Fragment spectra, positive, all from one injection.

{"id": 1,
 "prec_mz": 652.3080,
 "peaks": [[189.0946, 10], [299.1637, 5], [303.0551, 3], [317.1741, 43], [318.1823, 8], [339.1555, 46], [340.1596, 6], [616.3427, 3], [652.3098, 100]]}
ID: Ion C29H48ClN5NaO8+, likely [M+Na]+ of C29H48ClN5O8; structure open. Class: Peptidomimetics. Another ion of the same compound would help confirm this. (p = 0.89). RT 4.4 min.

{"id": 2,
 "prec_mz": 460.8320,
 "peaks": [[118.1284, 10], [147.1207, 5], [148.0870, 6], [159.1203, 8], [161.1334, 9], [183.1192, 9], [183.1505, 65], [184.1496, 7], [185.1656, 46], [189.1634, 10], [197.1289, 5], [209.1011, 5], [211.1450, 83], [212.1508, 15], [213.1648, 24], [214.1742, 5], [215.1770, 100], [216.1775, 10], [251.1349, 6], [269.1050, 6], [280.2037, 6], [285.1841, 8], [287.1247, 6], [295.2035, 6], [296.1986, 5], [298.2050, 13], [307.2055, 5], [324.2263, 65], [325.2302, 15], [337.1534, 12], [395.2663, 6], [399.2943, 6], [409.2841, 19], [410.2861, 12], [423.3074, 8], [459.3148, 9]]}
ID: By mass alone: 161.1334 C12H17+, 148.0870 C8H10N3+. RT 4.5 min.

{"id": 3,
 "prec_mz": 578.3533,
 "peaks": [[114.0589, 12], [157.0994, 36], [170.0838, 7], [175.1095, 7, "C7H15N2O3+"], [182.1217, 7], [183.1134, 7, "C9H15N2O2+"], [183.1444, 6], [192.1044, 82], [193.1092, 11], [196.1362, 5], [199.1459, 9, "C10H19N2O2+"], [205.1240, 5, "C13H17O2+"], [210.1142, 13, "C11H16NO3+"], [211.1432, 8], [221.0811, 4, "C12H13O4+"], [253.1546, 26], [254.1577, 5], [255.1324, 18], [256.1339, 6], [281.1508, 9, "C14H21N2O4+"], [301.0693, 12, "C14H11N3O5+•"], [309.1761, 6], [338.2079, 43, "C17H28N3O4+"], [339.2089, 13], [352.2199, 19, "C13H30N5O6+"], [366.2004, 13, "C13H28N5O7+"], [437.2728, 100], [438.2802, 22, "C26H36N3O3+"], [439.2912, 6, "C22H39N4O5+"], [465.2685, 71], [466.2735, 21], [576.3201, 5], [578.3546, 17, "precursor"]]}
ID: Likely destruxin A, C=CCC1OC(=O)CCNC(=O)C(C)N(C)C(=O)C(C(C)C)N(C)C(=O)C(C(C)CC)NC(=O)C2CCCN2C1=O or a close isomer (C29H47N5O7, [M+H]+). Class: Peptidomimetics. (p = 0.75). RT 4.7 min.

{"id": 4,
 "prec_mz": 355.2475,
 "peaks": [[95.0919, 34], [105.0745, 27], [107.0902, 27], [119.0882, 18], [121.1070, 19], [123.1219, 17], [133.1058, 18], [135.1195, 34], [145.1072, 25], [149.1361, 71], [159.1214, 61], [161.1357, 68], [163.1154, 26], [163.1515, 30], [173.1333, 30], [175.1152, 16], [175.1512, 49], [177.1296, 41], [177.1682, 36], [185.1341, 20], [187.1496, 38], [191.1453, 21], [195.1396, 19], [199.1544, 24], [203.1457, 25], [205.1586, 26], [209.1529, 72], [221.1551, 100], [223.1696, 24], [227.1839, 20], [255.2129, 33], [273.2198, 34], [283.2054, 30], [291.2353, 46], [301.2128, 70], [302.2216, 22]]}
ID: Composition C20H35O5+; not identified further. Another ion of the same compound would help confirm this. RT 4.9 min.

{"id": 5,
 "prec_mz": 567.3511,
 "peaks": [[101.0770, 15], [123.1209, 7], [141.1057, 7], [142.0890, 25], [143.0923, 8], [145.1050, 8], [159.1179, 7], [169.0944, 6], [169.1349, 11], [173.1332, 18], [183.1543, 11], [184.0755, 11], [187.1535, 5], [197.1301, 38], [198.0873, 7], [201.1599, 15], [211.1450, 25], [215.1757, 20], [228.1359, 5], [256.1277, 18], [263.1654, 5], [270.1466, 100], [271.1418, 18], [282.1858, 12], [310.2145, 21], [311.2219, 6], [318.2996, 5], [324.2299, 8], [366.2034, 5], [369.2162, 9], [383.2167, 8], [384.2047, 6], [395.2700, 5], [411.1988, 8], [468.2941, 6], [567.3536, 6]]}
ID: By mass alone: 173.1332 C13H17+, 169.1349 C9H17N2O+, 159.1179 C12H15+. RT 5.5 min.

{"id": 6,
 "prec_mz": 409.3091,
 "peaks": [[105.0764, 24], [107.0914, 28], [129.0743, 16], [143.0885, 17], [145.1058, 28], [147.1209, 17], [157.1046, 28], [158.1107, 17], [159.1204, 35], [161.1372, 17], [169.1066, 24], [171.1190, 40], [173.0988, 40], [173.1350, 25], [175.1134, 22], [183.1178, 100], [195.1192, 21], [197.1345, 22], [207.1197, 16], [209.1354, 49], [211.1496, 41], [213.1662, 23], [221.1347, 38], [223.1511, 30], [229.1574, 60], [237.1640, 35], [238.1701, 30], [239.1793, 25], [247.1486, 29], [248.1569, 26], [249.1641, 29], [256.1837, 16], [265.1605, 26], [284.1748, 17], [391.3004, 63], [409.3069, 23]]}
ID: Ion formula probably C28H41O2+. Another ion of the same compound would help confirm this. RT 6.7 min.

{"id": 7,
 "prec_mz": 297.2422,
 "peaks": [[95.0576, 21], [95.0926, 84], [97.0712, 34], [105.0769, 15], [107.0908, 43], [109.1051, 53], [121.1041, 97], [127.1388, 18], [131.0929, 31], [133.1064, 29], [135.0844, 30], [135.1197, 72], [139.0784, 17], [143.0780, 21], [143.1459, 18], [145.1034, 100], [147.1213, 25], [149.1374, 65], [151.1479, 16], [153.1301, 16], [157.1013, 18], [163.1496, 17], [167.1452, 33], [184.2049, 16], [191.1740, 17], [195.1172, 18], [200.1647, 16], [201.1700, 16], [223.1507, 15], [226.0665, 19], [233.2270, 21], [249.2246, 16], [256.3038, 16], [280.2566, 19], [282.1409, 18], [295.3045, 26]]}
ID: Composition C18H33O3+; not identified further. RT 6.8 min.

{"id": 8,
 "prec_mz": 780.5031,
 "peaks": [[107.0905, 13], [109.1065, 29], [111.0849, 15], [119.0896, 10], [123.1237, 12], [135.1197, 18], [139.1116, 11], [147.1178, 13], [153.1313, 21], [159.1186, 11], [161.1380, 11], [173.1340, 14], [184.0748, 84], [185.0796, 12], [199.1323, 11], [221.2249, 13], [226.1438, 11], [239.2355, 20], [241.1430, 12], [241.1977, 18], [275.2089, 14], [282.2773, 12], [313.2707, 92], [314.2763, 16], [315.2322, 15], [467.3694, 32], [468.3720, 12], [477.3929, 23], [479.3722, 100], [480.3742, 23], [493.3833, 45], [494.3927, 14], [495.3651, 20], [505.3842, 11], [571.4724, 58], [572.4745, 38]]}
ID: By mass alone: 173.1340 C13H17+, 159.1186 C12H15+, 147.1178 C11H15+. RT 7.5 min.

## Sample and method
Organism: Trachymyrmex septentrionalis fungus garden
Mass spectrometer: maXis
Study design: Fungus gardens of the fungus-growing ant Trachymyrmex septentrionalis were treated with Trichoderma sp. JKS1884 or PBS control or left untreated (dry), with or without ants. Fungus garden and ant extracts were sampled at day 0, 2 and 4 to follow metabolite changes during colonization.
Time: day 4
Treatment: Trichoderma sp. JKS1884
Extract: dichloromethane:methanol 2:1
Material: fungus garden
Study: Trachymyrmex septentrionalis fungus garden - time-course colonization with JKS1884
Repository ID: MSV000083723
